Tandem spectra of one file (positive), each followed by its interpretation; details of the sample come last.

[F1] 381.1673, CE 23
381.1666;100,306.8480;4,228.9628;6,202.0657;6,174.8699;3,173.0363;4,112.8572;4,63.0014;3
Best ion formula, uncertain: C21H26NaO5+. Another ion of the same compound would help confirm this. Observed at 257 s.

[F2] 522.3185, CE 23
501.0215;5,495.4248;4,464.1170;5,450.4142;5,365.9954;5,297.9429;5,228.9655;5,203.0708;5 <C12H11O3+>,184.0733;100 <C5H15NO4P+>,161.8145;5,159.8962;4,157.9227;4,141.9604;4,121.0039;5 <C3H6O3P+>
Best ion formula, uncertain: C25H49NO8P+. Class: Glycerophospholipids. This scan alone may not settle the call. Observed at 259 s.

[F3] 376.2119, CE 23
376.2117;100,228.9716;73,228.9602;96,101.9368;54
Best ion formula, uncertain: C21H30NO5+. Another ion of the same compound would help confirm this. Much of the strong signal is not assigned to this ion. Observed at 260 s.

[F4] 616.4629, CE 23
599.4350;50 <C30H63O11+>,580.2827;49,410.2979;45,383.1085;43,377.4607;45,149.9991;49,133.0859;92 <C6H13O3+>,89.0596;100 <C4H9O2+>
Best ion formula, uncertain: C30H66NO11+. Observed at 260 s.
Chance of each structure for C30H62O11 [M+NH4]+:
- CCCCCCCCCCOCCOCCOCCOCCOCCOCCOCCOCCOCCOCCO: 20%
- other: 80%

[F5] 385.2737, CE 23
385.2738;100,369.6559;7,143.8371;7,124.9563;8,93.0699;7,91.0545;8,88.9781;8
Best ion formula, uncertain: C25H37O3+. This scan alone may not settle the call. Observed at 262 s.

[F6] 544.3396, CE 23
528.3455;4,485.2036;7,186.0774;5,185.0768;5,184.0733;100 <C5H15NO4P+>,167.9800;5,90.9767;3
Tentatively the lipid LPC 20:4 (C28H50NO7P, [M+H]+). Observed at 262 s.

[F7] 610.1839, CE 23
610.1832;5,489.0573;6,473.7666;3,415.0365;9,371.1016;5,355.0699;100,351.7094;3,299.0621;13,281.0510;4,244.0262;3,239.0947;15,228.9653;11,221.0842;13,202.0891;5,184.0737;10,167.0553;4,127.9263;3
Reads as siloxane background ion. Observed at 263 s.

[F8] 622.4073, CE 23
622.4070;40 <C31H61NO9P+ (precursor)>,548.5493;6,318.3235;5,309.2676;6,308.0310;6,278.1848;6,251.1933;7,191.0811;6,184.0732;100 <C5H15NO4P+>,117.9232;5
Likely the lipid PC 23:1;O (C31H60NO9P, [M+H]+). Observed at 264 s.

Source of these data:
Organism or sample type: Homo sapiens
Acquired on: Thermo Orbitrap Exploris 240
Sample: strain: HFF-hTERT fibroblasts; treatment: HCMV infection (TB40/E-GFP); material: cultured fibroblast cells; time: 24 hours post infection; chromatography: Reversed phase; Phenomenex Kinetex C18 (100 x 2.1mm,2.6um); sample source: Primary human fibroblast cells (HFF)
Dataset: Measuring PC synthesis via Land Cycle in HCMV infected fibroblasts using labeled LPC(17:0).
